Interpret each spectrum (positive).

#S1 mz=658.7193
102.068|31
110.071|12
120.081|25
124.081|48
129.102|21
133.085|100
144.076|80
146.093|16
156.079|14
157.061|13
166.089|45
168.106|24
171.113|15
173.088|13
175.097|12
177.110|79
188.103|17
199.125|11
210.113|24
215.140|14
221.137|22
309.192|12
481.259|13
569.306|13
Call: Small ions: 144.076 C5H10N3O2+, 120.081 C8H10N+. Often a marker: 120.081 (phenylalanine immonium); isomers are possible. It comes off at 5.6 min.

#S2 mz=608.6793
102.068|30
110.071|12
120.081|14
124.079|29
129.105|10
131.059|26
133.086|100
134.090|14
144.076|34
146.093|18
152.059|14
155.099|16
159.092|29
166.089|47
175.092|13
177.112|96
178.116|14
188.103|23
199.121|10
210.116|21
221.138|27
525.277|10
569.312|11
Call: Small ions: 159.092 C10H11N2+, 144.076 C5H10N3O2+, 120.081 C8H10N+. Often a marker: 159.092 (tryptophan immonium); isomers are possible. It comes off at 5.5 min.

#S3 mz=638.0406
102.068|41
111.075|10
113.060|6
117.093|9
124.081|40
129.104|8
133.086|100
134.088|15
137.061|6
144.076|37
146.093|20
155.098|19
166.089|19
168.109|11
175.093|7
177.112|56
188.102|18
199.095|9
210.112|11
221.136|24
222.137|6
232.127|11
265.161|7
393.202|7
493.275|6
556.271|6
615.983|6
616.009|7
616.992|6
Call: Small ions: 144.076 C5H10N3O2+, 129.104 C6H13N2O+, 117.093 C6H13O2+. It comes off at 5.6 min.

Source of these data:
Species: Homo sapiens
Acquired on: maXis
Method: aqueous extract, maXis
Material: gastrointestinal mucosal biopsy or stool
Project: Human dataset
Tags: Human, Gastrointestinal tract
MassIVE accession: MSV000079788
